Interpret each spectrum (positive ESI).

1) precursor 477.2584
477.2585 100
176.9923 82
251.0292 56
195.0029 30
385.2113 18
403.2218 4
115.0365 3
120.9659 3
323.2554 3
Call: Fragments: 251.0292 C6H13NaO7P+, 195.0029 C3H9NaO6P+, 176.9923 C3H7NaO5P+. Tentatively the lipid LPG O-15:1 (C21H43O8P, [M+Na]+). It comes off at 6.1 min.

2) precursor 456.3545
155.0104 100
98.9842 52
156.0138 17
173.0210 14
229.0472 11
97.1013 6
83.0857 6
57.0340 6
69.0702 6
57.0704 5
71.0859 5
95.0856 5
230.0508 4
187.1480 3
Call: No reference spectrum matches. Formula: undetermined. Fragments with one fitting formula: 97.1013 C7H13+, 83.0857 C6H11+, 69.0702 C5H9+, 57.0704 C4H9+, 57.0340 C3H5O+. It comes off at 6.1 min.

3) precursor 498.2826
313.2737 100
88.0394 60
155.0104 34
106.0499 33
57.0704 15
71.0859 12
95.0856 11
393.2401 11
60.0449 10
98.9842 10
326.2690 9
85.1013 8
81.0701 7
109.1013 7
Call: Peaks explained: 313.2737 C19H37O3+, 88.0394 C3H6NO2+. Tentatively the lipid LPS 16:0 (C22H44NO9P, [M+H]+). It comes off at 6.1 min.

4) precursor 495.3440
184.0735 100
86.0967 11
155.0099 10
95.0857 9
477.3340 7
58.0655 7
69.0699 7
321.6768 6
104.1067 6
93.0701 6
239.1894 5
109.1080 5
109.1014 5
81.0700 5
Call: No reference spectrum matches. Formula: undetermined. Fragments with one fitting formula: 109.1014 C8H13+, 104.1067 C5H14NO+, 95.0857 C7H11+, 93.0701 C7H9+, 86.0967 C5H12N+, 69.0699 C5H9+, 58.0655 C3H8N+. It comes off at 6.1 min.

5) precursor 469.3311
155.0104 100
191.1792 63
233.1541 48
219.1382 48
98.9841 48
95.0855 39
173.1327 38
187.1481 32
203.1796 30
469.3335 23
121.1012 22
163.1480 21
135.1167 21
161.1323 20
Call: The ion is C30H45O4+. Likely class: Prenol lipids. A better scan would help confirm this. It comes off at 6.1 min.

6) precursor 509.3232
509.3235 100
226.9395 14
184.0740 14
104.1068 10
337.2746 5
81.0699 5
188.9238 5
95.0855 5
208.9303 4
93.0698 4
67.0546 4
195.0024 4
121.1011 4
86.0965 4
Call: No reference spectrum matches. Formula: undetermined. Fragments with one fitting formula: 104.1068 C5H14NO+, 95.0855 C7H11+, 93.0698 C7H9+, 86.0965 C5H12N+, 81.0699 C6H9+, 67.0546 C5H7+. It comes off at 6.2 min.

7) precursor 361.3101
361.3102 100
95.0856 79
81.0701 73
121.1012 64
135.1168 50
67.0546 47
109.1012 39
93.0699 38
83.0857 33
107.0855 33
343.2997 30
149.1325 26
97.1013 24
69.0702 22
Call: Probably FA 24:4, C24H40O2, as [M+H]+. It comes off at 6.2 min.

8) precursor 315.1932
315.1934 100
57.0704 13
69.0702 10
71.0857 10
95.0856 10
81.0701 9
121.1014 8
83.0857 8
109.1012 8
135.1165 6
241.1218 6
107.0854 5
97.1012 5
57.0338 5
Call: C18H28NaO3+; most likely C18H28O3 as [M+Na]+. No structure assigned. It comes off at 6.2 min.
Candidates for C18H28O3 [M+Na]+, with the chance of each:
FA 18:4+1O, CCC=CCC1C(=O)C=CC1CCCCCCCC(=O)O 0.16
other 0.84

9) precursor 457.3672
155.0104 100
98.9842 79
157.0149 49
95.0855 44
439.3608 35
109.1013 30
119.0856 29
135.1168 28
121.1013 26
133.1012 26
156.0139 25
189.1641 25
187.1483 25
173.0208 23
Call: Ion formula probably C30H49O3+. It comes off at 6.2 min.
Candidates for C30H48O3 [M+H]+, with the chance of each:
Oleanolic acid, CC1(C)CCC2(C(=O)O)CCC3(C)C(=CCC4C5(C)CCC(O)C(C)(C)C5CCC43C)C2C1 0.13
Ursolic acid, CC1CCC2(C(=O)O)CCC3(C)C(=CCC4C5(C)CCC(O)C(C)(C)C5CCC43C)C2C1C 0.09
Katonic acid, CC1(C(=O)O)CCC2(C)CCC3(C)C(=CCC4C5(C)CCC(O)C(C)(C)C5CCC43C)C2C1 0.08
Beta-Boswellic acid, CC1CCC2(C)CCC3(C)C(=CCC4C5(C)CCC(O)C(C)(C(=O)O)C5CCC43C)C2C1C 0.05
Masticadienolic acid, CC(=CCCC(C)C1CCC2(C)C3=CCC4C(C)(C)C(O)CCC4(C)C3CCC12C)C(=O)O 0.05
other 0.60

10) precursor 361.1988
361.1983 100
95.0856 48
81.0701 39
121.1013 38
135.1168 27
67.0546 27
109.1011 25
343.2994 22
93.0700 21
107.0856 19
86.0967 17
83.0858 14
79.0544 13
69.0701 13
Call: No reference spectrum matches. Formula: undetermined. Fragments with one fitting formula: 109.1011 C8H13+, 107.0856 C8H11+, 95.0856 C7H11+, 93.0700 C7H9+, 86.0967 C5H12N+, 83.0858 C6H11+, 81.0701 C6H9+, 67.0546 C5H7+. It comes off at 6.2 min.

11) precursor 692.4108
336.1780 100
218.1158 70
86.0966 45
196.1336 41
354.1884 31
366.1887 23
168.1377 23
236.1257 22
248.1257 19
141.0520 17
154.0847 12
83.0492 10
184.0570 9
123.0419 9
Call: Ion formula probably C34H59N3NaO10+. Likely class: Peptidomimetics. It comes off at 6.2 min.
Candidates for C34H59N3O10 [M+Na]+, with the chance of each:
Enniatin L, CCC(C)(O)C1OC(=O)C(C(C)C)N(C)C(=O)C(C(C)C)OC(=O)C(C(C)C)N(C)C(=O)C(C(C)C)OC(=O)C(C(C)C)N(C)C1=O 0.28
CCC(C)C1NC(=O)C(CC(C)CO)OC(=O)C(C(C)C)N(C)C(=O)C(C(C)C)OC(=O)C(C(C)C)N(C)C(=O)C(C(C)C)OC1=O (in silico) 0.03
other 0.69

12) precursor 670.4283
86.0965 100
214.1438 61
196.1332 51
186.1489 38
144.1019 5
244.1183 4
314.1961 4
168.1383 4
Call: Fragments: 244.1183 C11H18NO5+, 214.1438 C11H20NO3+, 196.1332 C11H18NO2+, 186.1489 C10H20NO2+, 144.1019 C7H14NO2+, 86.0965 C5H12N+. Tentatively Enniatin L, CCC(C)(O)C1OC(=O)C(C(C)C)N(C)C(=O)C(C(C)C)OC(=O)C(C(C)C)N(C)C(=O)C(C(C)C)OC(=O)C(C(C)C)N(C)C1=O (C34H59N3O10, [M+H]+). Likely class: Peptidomimetics. It comes off at 6.2 min.
Candidates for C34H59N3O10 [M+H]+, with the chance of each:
Enniatin L, CCC(C)(O)C1OC(=O)C(C(C)C)N(C)C(=O)C(C(C)C)OC(=O)C(C(C)C)N(C)C(=O)C(C(C)C)OC(=O)C(C(C)C)N(C)C1=O 0.51
CC(C)C1OC(=O)C(C(C)C)N(C)C(=O)C(C(C)C)OC(=O)C(C(O)C(C)C)N(C)C(=O)C(C(C)C)OC(=O)C(C(C)C)N(C)C1=O (in silico) 0.03
other 0.46

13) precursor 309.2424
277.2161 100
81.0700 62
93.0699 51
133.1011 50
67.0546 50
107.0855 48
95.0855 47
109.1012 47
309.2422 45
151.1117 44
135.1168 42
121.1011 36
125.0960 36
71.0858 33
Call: Tentatively the lipid FA 18:3;O methyl ester (C19H32O3, [M+H]+). It comes off at 6.2 min.

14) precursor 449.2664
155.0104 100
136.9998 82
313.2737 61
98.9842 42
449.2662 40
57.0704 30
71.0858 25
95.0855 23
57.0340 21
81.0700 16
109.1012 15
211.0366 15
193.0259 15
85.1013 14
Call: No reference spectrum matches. Formula candidates: C22H42O7P+ 0.41. Fragments with one fitting formula: 109.1012 C8H13+, 95.0855 C7H11+, 85.1013 C6H13+, 81.0700 C6H9+, 71.0858 C5H11+, 57.0704 C4H9+, 57.0340 C3H5O+. It comes off at 6.3 min.

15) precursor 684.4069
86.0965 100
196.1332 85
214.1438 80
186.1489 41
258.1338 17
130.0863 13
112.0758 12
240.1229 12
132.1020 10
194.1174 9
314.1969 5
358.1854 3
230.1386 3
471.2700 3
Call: Assigned ions: 214.1438 C11H20NO3+, 196.1332 C11H18NO2+, 186.1489 C10H20NO2+, 86.0965 C5H12N+. C34H58N3O11+; most likely C34H57N3O11 as [M+H]+. No structure assigned. Likely class: Peptidomimetics. It comes off at 6.3 min.

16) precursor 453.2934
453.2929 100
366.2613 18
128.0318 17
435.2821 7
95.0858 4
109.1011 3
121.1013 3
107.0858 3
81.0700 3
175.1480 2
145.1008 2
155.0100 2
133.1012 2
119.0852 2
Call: C22H42N2NaO6+; most likely C22H42N2O6 as [M+Na]+. No structure assigned. A better scan would help confirm this. It comes off at 6.3 min.
Candidates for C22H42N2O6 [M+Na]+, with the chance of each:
N-3-hydroxy-13-methyl-hexadecanoyl glycyl-serine, CC(C)CCCCCCCCCCCC(O)CC(=O)NCC(=O)NC(CO)C(=O)O 0.08
CCCCCCCCCCCCCCCC(=O)NC(CO)C(=O)NC(CO)C(=O)O (in silico) 0.04
other 0.88

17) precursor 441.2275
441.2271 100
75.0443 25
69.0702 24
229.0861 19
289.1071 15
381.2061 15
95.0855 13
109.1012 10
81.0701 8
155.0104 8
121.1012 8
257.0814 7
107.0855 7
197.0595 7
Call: Fragment formulas: 381.2061 C24H29O4+, 289.1071 C16H17O5+, 229.0861 C14H13O3+, 95.0855 C7H11+, 75.0443 C3H7O2+, 69.0702 C5H9+. Ion formula probably C26H33O6+. It comes off at 6.3 min.

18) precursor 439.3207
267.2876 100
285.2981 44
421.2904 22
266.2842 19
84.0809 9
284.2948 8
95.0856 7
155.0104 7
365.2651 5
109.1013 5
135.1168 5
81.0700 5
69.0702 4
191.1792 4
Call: The ion is C29H43O3+. A better scan would help confirm this. It comes off at 6.4 min.

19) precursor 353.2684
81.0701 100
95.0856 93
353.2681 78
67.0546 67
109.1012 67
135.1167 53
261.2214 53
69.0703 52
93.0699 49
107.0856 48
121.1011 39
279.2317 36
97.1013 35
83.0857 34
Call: Main product ions: 95.0856 C7H11+, 81.0701 C6H9+, 67.0546 C5H7+. Tentatively the lipid MG 18:3 (C21H36O4, [M+H]+). It comes off at 6.4 min.

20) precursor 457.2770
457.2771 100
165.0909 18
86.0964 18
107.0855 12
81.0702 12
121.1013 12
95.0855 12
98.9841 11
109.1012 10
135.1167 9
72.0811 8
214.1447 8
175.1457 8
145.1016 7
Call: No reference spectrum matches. Formula: undetermined. Fragments with one fitting formula: 145.1016 C11H13+, 109.1012 C8H13+, 107.0855 C8H11+, 95.0855 C7H11+, 86.0964 C5H12N+, 81.0702 C6H9+, 72.0811 C4H10N+. It comes off at 6.4 min.

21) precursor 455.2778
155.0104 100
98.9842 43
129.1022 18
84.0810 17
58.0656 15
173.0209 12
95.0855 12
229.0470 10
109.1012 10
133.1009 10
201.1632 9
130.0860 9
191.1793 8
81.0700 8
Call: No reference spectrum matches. Formula: undetermined. Fragments with one fitting formula: 130.0860 C6H12NO2+, 129.1022 C6H13N2O+, 109.1012 C8H13+, 95.0855 C7H11+, 84.0810 C5H10N+, 81.0700 C6H9+, 58.0656 C3H8N+. It comes off at 6.4 min.

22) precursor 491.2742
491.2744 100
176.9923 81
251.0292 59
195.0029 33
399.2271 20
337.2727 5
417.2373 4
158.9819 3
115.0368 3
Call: Peaks explained: 251.0292 C6H13NaO7P+, 195.0029 C3H9NaO6P+, 176.9923 C3H7NaO5P+. Probably LPG O-16:1, C22H45O8P, as [M+Na]+. It comes off at 6.5 min.

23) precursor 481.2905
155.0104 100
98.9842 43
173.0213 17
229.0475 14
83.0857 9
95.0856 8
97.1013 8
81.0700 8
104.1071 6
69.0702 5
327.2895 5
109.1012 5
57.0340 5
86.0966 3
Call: Tentatively the lipid LPG O-17:2 (C23H45O8P, [M+H]+). It comes off at 6.5 min.

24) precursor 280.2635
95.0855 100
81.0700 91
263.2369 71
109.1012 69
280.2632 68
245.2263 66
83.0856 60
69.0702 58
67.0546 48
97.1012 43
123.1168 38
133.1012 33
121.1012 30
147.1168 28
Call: The ion is C18H34NO+. Likely class: Fatty Acyls. It comes off at 6.5 min.

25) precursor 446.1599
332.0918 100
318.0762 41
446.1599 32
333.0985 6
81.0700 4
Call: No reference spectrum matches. Formula candidates: C18H28N3O8S+ 0.13. It comes off at 6.5 min.

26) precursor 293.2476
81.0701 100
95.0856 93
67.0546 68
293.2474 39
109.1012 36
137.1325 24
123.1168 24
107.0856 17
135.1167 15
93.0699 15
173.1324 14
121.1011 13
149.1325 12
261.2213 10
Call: Tentatively the lipid FA 18:3 methyl ester (C19H32O2, [M+H]+). It comes off at 6.6 min.

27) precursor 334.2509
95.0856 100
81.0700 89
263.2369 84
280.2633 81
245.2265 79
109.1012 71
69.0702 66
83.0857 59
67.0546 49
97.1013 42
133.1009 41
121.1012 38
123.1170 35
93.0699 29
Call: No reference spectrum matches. Formula: undetermined. Fragments with one fitting formula: 123.1170 C9H15+, 109.1012 C8H13+, 97.1013 C7H13+, 95.0856 C7H11+, 83.0857 C6H11+, 81.0700 C6H9+, 69.0702 C5H9+, 67.0546 C5H7+. It comes off at 6.6 min.

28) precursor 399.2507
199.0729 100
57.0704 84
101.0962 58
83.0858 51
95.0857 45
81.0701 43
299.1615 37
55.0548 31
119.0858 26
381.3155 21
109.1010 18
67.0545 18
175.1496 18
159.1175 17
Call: Tentatively Tri(butoxyethyl)phosphate, CCCCOCCOP(=O)(OCCOCCCC)OCCOCCCC (C18H39O7P, [M+H]+). It comes off at 6.6 min.
Candidates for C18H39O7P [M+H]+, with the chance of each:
Tri(butoxyethyl)phosphate, CCCCOCCOP(=O)(OCCOCCCC)OCCOCCCC 0.66
tris[2-(2-methylpropoxy)ethyl] phosphate, CC(C)COCCOP(=O)(OCCOCC(C)C)OCCOCC(C)C 0.03
tris(2-butan-2-yloxyethyl) phosphate, CCC(C)OCCOP(=O)(OCCOC(C)CC)OCCOC(C)CC 0.03
other 0.28

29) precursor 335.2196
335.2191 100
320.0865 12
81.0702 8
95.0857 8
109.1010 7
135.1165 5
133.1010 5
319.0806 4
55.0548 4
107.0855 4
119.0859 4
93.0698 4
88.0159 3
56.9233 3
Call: The ion is C18H32NaO4+. This ion alone may not settle the call. It comes off at 6.6 min.

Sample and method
Source given for the study: environmental samples
Acquired on: Q Exactive
Study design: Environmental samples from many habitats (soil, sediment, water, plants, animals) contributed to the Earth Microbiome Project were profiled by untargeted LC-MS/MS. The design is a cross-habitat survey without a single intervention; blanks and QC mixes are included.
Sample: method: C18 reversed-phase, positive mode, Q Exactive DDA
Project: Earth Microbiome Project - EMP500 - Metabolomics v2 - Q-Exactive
